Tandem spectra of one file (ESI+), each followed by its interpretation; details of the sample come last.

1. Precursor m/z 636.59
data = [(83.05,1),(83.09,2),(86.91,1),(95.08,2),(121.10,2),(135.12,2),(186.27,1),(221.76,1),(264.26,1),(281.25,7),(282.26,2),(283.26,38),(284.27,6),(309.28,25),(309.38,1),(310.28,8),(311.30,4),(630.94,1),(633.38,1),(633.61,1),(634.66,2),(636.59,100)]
Best ion formula, uncertain: C40H78NO4+. Another ion of the same compound would help confirm this. Eluted at 9.5 min.

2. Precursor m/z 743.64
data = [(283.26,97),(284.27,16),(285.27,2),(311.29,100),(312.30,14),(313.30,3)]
Best ion formula, uncertain: C44H87O8+. Another ion of the same compound would help confirm this. Eluted at 9.1 min.

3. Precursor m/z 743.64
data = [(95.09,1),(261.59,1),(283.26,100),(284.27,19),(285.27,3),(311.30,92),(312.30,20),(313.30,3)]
Best ion formula, uncertain: C44H87O8+. Another ion of the same compound would help confirm this. Eluted at 9.2 min.

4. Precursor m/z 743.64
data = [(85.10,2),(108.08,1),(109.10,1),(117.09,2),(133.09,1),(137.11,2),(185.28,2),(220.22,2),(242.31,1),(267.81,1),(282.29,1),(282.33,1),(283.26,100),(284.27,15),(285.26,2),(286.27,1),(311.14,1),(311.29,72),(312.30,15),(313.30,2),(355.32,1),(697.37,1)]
Best ion formula, uncertain: C44H87O8+. Another ion of the same compound would help confirm this. Eluted at 9.2 min.

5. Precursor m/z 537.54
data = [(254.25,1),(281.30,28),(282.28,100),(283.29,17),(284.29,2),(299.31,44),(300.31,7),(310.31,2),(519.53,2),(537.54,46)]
Tentatively N-[2-(hexadecanoylamino)ethyl]hexadecanamide, CCCCCCCCCCCCCCCC(=O)NCCNC(=O)CCCCCCCCCCCCCCC or a related isomer (C34H68N2O2, [M+H]+). This scan alone may not settle the call. Eluted at 9.5 min.
Possible structures for C34H68N2O2 [M+H]+ (probability): N-[2-(hexadecanoylamino)ethyl]hexadecanamide, CCCCCCCCCCCCCCCC(=O)NCCNC(=O)CCCCCCCCCCCCCCC, p=63% | something else, p=37%

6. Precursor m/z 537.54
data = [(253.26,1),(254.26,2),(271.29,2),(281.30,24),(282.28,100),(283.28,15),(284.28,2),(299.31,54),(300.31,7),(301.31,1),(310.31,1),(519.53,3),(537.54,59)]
Tentatively N-[2-(hexadecanoylamino)ethyl]hexadecanamide, CCCCCCCCCCCCCCCC(=O)NCCNC(=O)CCCCCCCCCCCCCCC or a related isomer (C34H68N2O2, [M+H]+). This scan alone may not settle the call. Eluted at 9.4 min.
Possible structures for C34H68N2O2 [M+H]+ (probability): N-[2-(hexadecanoylamino)ethyl]hexadecanamide, CCCCCCCCCCCCCCCC(=O)NCCNC(=O)CCCCCCCCCCCCCCC, p=63% | something else, p=37%

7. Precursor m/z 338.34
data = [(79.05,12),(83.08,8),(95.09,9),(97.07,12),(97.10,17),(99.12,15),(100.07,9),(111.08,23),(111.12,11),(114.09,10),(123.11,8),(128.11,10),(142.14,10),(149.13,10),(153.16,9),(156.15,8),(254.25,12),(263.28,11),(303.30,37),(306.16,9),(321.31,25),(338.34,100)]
Best ion formula, uncertain: C22H44NO+. This scan alone may not settle the call. Eluted at 9.9 min.

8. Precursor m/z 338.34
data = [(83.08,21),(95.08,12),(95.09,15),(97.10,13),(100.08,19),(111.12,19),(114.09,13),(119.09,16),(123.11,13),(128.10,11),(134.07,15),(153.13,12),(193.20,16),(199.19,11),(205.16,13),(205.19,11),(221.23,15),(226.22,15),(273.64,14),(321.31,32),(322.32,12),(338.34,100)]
Ion formula C22H44NO+; adduct and structure open. This scan alone may not settle the call. Eluted at 9.9 min.

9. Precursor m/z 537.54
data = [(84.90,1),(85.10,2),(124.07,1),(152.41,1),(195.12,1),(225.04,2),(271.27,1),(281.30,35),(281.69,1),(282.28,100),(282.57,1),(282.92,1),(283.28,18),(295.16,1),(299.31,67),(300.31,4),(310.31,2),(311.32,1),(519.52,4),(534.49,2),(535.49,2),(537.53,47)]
Tentatively N-[2-(hexadecanoylamino)ethyl]hexadecanamide, CCCCCCCCCCCCCCCC(=O)NCCNC(=O)CCCCCCCCCCCCCCC or a related isomer (C34H68N2O2, [M+H]+). This scan alone may not settle the call. Eluted at 9.3 min.
Possible structures for C34H68N2O2 [M+H]+ (probability): N-[2-(hexadecanoylamino)ethyl]hexadecanamide, CCCCCCCCCCCCCCCC(=O)NCCNC(=O)CCCCCCCCCCCCCCC, p=60% | something else, p=40%

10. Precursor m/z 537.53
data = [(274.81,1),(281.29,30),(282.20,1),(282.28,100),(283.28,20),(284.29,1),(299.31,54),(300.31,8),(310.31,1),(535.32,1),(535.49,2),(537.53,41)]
Tentatively N-[2-(hexadecanoylamino)ethyl]hexadecanamide, CCCCCCCCCCCCCCCC(=O)NCCNC(=O)CCCCCCCCCCCCCCC or a related isomer (C34H68N2O2, [M+H]+). This scan alone may not settle the call. Eluted at 9.3 min.
Possible structures for C34H68N2O2 [M+H]+ (probability): N-[2-(hexadecanoylamino)ethyl]hexadecanamide, CCCCCCCCCCCCCCCC(=O)NCCNC(=O)CCCCCCCCCCCCCCC, p=62% | something else, p=38%

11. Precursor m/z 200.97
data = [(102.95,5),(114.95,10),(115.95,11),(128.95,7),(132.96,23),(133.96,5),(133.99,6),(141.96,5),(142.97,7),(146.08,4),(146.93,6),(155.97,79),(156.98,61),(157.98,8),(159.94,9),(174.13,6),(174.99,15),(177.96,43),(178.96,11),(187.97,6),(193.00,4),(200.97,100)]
Best ion formula, uncertain: C9H3ClNaO2+. This scan alone may not settle the call. Eluted at 10.1 min.

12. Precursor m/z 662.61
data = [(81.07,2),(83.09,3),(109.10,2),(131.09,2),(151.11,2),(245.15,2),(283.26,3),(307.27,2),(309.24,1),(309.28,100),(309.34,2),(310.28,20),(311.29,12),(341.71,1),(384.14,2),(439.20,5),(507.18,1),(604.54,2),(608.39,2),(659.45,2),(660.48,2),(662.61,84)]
Ion C40H81NNaO4+, likely [M+Na]+ of C40H81NO4; structure open. Another ion of the same compound would help confirm this. Eluted at 9.2 min.

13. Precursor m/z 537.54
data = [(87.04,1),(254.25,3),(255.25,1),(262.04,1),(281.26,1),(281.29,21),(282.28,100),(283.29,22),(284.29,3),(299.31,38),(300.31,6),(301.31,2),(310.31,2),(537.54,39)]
Ion formula C34H69N2O2+; adduct and structure open. This scan alone may not settle the call. Eluted at 9.5 min.

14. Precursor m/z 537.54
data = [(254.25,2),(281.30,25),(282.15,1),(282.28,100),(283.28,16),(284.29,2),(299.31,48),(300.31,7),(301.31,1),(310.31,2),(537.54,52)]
Tentatively N-[2-(hexadecanoylamino)ethyl]hexadecanamide, CCCCCCCCCCCCCCCC(=O)NCCNC(=O)CCCCCCCCCCCCCCC or a related isomer (C34H68N2O2, [M+H]+). Likely class: Fatty Acyls. This scan alone may not settle the call. Eluted at 9.5 min.
Possible structures for C34H68N2O2 [M+H]+ (probability): N-[2-(hexadecanoylamino)ethyl]hexadecanamide, CCCCCCCCCCCCCCCC(=O)NCCNC(=O)CCCCCCCCCCCCCCC, p=62% | something else, p=38%

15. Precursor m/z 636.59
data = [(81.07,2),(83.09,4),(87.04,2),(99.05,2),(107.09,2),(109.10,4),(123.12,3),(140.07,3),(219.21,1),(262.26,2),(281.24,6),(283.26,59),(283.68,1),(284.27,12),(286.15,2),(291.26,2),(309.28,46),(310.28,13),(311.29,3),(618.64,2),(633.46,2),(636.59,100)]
Best ion formula, uncertain: C40H78NO4+. Another ion of the same compound would help confirm this. Eluted at 9.5 min.

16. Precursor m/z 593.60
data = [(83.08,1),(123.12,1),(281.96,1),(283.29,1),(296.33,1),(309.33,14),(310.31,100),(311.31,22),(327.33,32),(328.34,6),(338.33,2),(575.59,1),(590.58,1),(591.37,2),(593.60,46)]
Likely CCCCCCCCCCCCCCCCCC(=O)NCCNC(=O)CCCCCCCCCCCCCCCCC or a close isomer (C38H76N2O2, [M+H]+). This scan alone may not settle the call. Eluted at 10.0 min.
Possible structures for C38H76N2O2 [M+H]+ (probability): CCCCCCCCCCCCCCCCCC(=O)NCCNC(=O)CCCCCCCCCCCCCCCCC, p=71% | something else, p=29%

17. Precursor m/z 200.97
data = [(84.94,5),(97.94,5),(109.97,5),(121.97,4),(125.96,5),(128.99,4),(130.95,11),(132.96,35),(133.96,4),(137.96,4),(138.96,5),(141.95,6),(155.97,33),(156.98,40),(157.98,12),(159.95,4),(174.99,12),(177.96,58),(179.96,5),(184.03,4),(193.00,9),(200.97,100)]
Best ion formula, uncertain: C9H3ClNaO2+. This scan alone may not settle the call. Eluted at 10.1 min.

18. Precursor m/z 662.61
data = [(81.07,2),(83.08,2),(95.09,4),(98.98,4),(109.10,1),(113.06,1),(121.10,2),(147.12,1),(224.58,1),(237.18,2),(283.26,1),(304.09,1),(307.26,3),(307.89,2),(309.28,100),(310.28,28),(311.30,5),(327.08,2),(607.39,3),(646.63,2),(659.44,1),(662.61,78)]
Best ion formula, uncertain: C40H81NNaO4+. Another ion of the same compound would help confirm this. Eluted at 9.2 min.

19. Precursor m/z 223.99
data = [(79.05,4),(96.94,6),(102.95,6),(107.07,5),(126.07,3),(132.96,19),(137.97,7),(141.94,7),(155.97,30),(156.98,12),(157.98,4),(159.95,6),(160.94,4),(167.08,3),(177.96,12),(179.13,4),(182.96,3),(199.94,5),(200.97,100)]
Likely inorganic or metal-containing ion. This scan alone may not settle the call. Eluted at 10.1 min.

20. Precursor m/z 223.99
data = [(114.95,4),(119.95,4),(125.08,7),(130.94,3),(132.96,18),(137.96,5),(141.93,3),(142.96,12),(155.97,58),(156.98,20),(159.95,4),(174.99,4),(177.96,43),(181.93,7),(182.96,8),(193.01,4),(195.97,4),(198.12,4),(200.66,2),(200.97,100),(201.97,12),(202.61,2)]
Likely inorganic or metal-containing ion. This scan alone may not settle the call. Eluted at 10.1 min.

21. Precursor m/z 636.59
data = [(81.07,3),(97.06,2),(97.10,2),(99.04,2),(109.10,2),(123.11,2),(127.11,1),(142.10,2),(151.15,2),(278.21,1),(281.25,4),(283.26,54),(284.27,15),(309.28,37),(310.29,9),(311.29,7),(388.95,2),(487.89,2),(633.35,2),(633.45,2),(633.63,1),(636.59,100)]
Best ion formula, uncertain: C40H78NO4+. Another ion of the same compound would help confirm this. Eluted at 9.5 min.

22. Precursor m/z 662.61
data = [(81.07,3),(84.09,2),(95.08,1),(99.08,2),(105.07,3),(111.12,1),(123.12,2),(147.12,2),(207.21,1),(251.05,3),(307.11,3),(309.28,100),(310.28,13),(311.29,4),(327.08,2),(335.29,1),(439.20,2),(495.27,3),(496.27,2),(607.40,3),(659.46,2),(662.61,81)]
Best ion formula, uncertain: C40H81NNaO4+. Another ion of the same compound would help confirm this. Eluted at 9.2 min.

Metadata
Instrument: maXis
Run type: blank
Method: RP C18 LC-MS/MS positive, maXis qTOF
Study: AMG 500 antibiotics 09222016
MassIVE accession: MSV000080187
